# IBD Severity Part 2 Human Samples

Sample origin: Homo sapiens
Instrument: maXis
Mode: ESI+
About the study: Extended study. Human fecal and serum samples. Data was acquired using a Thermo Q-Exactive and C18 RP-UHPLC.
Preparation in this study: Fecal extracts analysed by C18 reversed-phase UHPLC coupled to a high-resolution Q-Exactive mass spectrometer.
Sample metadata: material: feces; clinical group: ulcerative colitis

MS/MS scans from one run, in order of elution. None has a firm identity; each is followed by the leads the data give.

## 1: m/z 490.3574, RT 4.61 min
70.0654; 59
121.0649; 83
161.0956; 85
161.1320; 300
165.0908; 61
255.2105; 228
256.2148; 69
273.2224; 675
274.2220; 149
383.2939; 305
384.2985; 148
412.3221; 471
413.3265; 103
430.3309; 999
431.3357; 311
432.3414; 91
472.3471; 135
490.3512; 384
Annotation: Likely formula C29H47NO5 ([M+H]+, ion C29H48NO5+).

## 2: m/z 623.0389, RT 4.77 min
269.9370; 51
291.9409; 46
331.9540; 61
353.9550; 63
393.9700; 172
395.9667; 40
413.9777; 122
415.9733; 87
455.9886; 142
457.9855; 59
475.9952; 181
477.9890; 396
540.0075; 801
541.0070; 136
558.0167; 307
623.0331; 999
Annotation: Likely inorganic or metal-containing ion. A better scan would help confirm this. Estimated probability 0.78.

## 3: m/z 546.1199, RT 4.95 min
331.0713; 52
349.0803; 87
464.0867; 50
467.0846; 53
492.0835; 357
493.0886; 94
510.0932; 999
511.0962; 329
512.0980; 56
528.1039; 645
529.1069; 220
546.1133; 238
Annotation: Likely formula C27H19N3O10 ([M+H]+, ion C27H20N3O10+). Estimated probability 0.88.
Fragment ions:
  m/z 331.0713 C19H11N2O4+
  m/z 349.0803 C19H13N2O5+ loss of C8H7NO5
  m/z 464.0867 C26H14N3O6+ loss of CH6O4
  m/z 467.0846 C26H15N2O7+ loss of CH5NO3
  m/z 510.0932 C27H16N3O8+ loss of 2 H2O
  m/z 528.1039 C27H18N3O9+ loss of H2O
  m/z 546.1133 C27H20N3O10+ (precursor)
Ranked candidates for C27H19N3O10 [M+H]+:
  O=C(O)c1cc(N=C2C=C(Nc3ccc(O)c(C(=O)O)c3)C(=Nc3ccc(O)c(C(=O)O)c3)C=C2O)ccc1O 17%
  something else 83%

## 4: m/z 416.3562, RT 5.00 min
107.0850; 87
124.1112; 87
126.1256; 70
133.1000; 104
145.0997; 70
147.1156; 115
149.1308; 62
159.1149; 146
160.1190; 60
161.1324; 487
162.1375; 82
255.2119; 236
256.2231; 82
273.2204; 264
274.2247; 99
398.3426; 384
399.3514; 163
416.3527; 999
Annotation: The ion is C27H46NO2+. A better scan would help confirm this.

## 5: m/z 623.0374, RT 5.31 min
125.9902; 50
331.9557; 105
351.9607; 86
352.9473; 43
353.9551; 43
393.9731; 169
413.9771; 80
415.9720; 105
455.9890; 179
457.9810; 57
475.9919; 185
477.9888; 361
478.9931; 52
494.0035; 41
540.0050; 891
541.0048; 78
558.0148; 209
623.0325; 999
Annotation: Likely inorganic or metal-containing ion. A better scan would help confirm this. Estimated probability 0.78.

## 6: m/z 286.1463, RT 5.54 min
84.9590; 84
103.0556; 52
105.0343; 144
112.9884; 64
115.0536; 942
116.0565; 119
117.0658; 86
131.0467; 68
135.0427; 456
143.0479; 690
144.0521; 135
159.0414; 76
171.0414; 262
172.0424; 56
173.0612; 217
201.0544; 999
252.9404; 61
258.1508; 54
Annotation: Tentative composition C17H20NO3+. Another ion of the same compound would help confirm this. Estimated probability 0.55.
Fragment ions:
  m/z 115.0536 C9H7+ loss of C8H13NO3
  m/z 135.0427 C8H7O2+ loss of C9H13NO
  m/z 143.0479 C10H7O+ loss of C7H13NO2
  m/z 201.0544 C12H9O3+ loss of C5H11N

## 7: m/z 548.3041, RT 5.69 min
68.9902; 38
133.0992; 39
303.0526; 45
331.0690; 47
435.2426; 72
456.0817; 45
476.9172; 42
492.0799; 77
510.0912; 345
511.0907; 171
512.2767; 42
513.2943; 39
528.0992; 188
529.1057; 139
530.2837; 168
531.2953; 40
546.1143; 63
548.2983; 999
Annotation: Tentative composition C33H42NO6+. A better scan would help confirm this. Much of the strong signal is not assigned to this ion.

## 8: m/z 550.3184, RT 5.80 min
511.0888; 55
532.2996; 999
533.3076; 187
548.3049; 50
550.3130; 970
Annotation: Tentative composition C31H45NNaO6+. Estimated probability 0.55.
Fragment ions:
  m/z 532.2996 C31H43NNaO5+ loss of H2O
  m/z 533.3076 C31H44NNaO5+•
  m/z 550.3130 C31H45NNaO6+ (precursor)

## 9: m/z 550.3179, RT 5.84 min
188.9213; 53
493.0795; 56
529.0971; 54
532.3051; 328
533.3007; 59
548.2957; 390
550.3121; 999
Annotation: The ion is C31H45NNaO6+. A better scan would help confirm this.

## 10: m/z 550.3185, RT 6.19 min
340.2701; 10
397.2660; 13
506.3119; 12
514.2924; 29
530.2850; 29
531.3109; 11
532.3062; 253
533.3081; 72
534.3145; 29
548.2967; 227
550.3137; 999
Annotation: Likely formula C31H45NO6 ([M+Na]+, ion C31H45NNaO6+).

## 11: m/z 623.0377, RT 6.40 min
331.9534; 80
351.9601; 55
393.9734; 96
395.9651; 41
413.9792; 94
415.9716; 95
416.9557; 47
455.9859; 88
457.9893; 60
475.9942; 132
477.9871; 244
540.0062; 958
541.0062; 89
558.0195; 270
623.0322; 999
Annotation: Likely inorganic or metal-containing ion. A better scan would help confirm this. Estimated probability 0.78.

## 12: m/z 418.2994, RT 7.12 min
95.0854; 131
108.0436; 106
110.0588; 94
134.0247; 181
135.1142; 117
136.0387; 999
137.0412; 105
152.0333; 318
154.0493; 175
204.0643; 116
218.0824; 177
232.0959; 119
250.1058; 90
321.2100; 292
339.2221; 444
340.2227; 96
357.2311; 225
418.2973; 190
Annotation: A weak lead: FA 18:1 amide of 5-aminosalicylic acid, C25H39NO4, [M+H]+. Estimated probability 0.59.
Fragment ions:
  m/z 95.0854 C7H11+
  m/z 108.0436 C6H6NO+
  m/z 110.0588 C6H8NO+
  m/z 136.0387 C7H6NO2+
  m/z 152.0333 C7H6NO3+
  m/z 154.0493 C7H8NO3+
  m/z 204.0643 C11H10NO3+
  m/z 232.0959 C13H14NO3+ loss of C12H26O
  m/z 250.1058 C13H16NO4+ loss of C12H24
  m/z 418.2973 C25H40NO4+ (precursor)

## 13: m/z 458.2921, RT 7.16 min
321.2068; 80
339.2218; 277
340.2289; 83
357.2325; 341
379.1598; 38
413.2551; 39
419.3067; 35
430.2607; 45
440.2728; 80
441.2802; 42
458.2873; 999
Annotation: The ion is C25H41NNaO5+. Another ion of the same compound would help confirm this.

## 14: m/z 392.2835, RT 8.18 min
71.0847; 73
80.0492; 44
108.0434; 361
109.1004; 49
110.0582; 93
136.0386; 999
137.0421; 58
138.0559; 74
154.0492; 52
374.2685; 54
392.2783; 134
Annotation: [M+H]+ of C23H37NO4; probably 5-(hexadecanoylamino)-2-hydroxybenzoic acid, CCCCCCCCCCCCCCCC(=O)Nc1ccc(O)c(C(=O)O)c1 or a near isomer. Class: Benzene and substituted derivatives. Estimated probability 0.73.
Fragment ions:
  m/z 71.0847 C5H11+
  m/z 80.0492 C5H6N+
  m/z 108.0434 C6H6NO+
  m/z 109.1004 C8H13+
  m/z 136.0386 C7H6NO2+
  m/z 154.0492 C7H8NO3+
  m/z 374.2685 C23H36NO3+ loss of H2O
  m/z 392.2783 C23H38NO4+ (precursor)
Ranked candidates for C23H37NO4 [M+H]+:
  5-(hexadecanoylamino)-2-hydroxybenzoic acid, CCCCCCCCCCCCCCCC(=O)Nc1ccc(O)c(C(=O)O)c1 73%
  something else 27%

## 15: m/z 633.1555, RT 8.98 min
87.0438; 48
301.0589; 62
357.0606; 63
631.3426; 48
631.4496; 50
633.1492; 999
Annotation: Likely siloxane background ion. A better scan would help confirm this. Estimated probability 0.93.

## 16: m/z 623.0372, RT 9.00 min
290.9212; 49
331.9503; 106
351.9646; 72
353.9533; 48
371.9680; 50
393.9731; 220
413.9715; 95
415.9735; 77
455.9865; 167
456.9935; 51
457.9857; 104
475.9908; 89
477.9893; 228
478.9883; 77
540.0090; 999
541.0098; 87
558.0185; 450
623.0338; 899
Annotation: Likely inorganic or metal-containing ion. A better scan would help confirm this. Estimated probability 0.78.

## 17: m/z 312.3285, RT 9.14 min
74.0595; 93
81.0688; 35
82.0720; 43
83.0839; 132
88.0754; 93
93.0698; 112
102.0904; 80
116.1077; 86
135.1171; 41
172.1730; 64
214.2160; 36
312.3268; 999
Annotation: Likely formula C20H41NO ([M+H]+, ion C20H42NO+). Estimated probability 0.90.
Fragment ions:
  m/z 74.0595 C3H8NO+
  m/z 81.0688 C6H9+
  m/z 88.0754 C4H10NO+
  m/z 93.0698 C7H9+
  m/z 102.0904 C5H12NO+
  m/z 135.1171 C10H15+ loss of C10H27NO
  m/z 214.2160 C13H28NO+ loss of C7H14
  m/z 312.3268 C20H42NO+ (precursor)
Ranked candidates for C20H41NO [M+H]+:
  Icosanamide, CCCCCCCCCCCCCCCCCCCC(N)=O 16%
  N-decyldecanamide, CCCCCCCCCCNC(=O)CCCCCCCCC 3%
  something else 81%

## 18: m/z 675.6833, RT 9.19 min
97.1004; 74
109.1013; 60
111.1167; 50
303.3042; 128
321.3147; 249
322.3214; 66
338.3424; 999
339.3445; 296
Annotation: The ion is C44H87N2O2+. A better scan would help confirm this.

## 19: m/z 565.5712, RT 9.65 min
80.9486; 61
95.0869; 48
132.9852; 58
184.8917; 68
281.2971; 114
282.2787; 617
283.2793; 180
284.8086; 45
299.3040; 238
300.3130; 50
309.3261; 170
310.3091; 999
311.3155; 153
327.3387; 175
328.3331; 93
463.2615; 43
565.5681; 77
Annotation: [M+H]+ of C36H72N2O2; probably N-[2-(hexadecanoylamino)ethyl]octadecanamide, CCCCCCCCCCCCCCCCCC(=O)NCCNC(=O)CCCCCCCCCCCCCCC or a near isomer. Class: Fatty Acyls. Estimated probability 0.73.
Fragment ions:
  m/z 282.2787 C18H36NO+
  m/z 299.3040 C18H39N2O+
  m/z 309.3261 C20H41N2+
  m/z 310.3091 C20H40NO+
  m/z 565.5681 C36H73N2O2+ (precursor)
Ranked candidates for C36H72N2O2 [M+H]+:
  N-[2-(hexadecanoylamino)ethyl]octadecanamide, CCCCCCCCCCCCCCCCCC(=O)NCCNC(=O)CCCCCCCCCCCCCCC 73%
  something else 27%

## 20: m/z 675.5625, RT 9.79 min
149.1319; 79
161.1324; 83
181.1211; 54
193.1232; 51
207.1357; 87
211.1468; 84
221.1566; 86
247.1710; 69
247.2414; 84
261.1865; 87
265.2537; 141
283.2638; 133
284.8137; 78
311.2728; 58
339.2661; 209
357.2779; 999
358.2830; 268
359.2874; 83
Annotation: Likely formula C42H74O6 ([M+H]+, ion C42H75O6+). A better scan would help confirm this. Estimated probability 0.74.
Fragment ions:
  m/z 149.1319 C11H17+
  m/z 161.1324 C12H17+
  m/z 181.1211 C11H17O2+
  m/z 211.1468 C16H19+
  m/z 247.2414 C18H31+
  m/z 311.2728 C23H35+
  m/z 339.2661 C24H35O+
  m/z 357.2779 C24H37O2+
Ranked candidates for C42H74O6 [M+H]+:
  CCCCCCC(O)CCCCCCCCCCC(=O)OC1CCC2(C)C(CCC3C2CC(O)C2(C)C(C(C)CCC(=O)O)CCC32)C1 (in silico) 6%
  CCCCCCC(O)CCCCCCCCCCC(=O)OC1CCC2(C)C(C1)CC(O)C1C2CCC2(C)C(C(C)CCC(=O)O)CCC12 (in silico) 4%
  something else 90%

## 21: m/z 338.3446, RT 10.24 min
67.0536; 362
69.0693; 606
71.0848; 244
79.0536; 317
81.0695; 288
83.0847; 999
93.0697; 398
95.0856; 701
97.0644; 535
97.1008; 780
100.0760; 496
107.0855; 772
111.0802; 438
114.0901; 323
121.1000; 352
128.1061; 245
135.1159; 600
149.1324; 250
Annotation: Likely formula C22H43NO ([M+H]+, ion C22H44NO+). Estimated probability 0.92.
Fragment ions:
  m/z 67.0536 C5H7+
  m/z 69.0693 C5H9+
  m/z 71.0848 C5H11+
  m/z 79.0536 C6H7+
  m/z 81.0695 C6H9+
  m/z 83.0847 C6H11+
  m/z 93.0697 C7H9+
  m/z 95.0856 C7H11+
  m/z 97.0644 C6H9O+
  m/z 97.1008 C7H13+
  m/z 100.0760 C5H10NO+
  m/z 107.0855 C8H11+
  m/z 111.0802 C7H11O+
  m/z 114.0901 C6H12NO+
  m/z 121.1000 C9H13+
  m/z 128.1061 C7H14NO+
  m/z 135.1159 C10H15+
  m/z 149.1324 C11H17+ loss of C11H27NO

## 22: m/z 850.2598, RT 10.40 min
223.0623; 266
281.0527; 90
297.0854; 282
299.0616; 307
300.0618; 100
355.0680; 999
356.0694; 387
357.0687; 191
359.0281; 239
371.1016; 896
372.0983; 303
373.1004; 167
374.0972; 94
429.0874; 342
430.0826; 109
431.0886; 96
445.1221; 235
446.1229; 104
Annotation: Likely siloxane background ion. Estimated probability 0.95.

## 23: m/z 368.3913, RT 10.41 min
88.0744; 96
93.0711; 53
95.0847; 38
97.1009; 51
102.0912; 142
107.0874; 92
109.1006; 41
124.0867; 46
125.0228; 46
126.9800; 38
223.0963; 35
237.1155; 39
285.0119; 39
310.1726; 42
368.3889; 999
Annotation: Tentative composition C24H50NO+. A better scan would help confirm this.

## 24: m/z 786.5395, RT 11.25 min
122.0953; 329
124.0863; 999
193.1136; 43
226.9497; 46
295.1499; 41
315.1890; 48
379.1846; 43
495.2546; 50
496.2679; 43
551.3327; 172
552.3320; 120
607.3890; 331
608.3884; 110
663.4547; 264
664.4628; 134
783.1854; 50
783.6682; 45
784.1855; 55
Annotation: Fragments with one fitting formula: 124.0863 C6H10N3+, 122.0953 C8H12N+.

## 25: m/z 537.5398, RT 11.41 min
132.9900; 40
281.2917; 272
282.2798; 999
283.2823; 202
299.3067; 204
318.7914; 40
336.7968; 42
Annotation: The ion is C34H69N2O2+. A better scan would help confirm this.
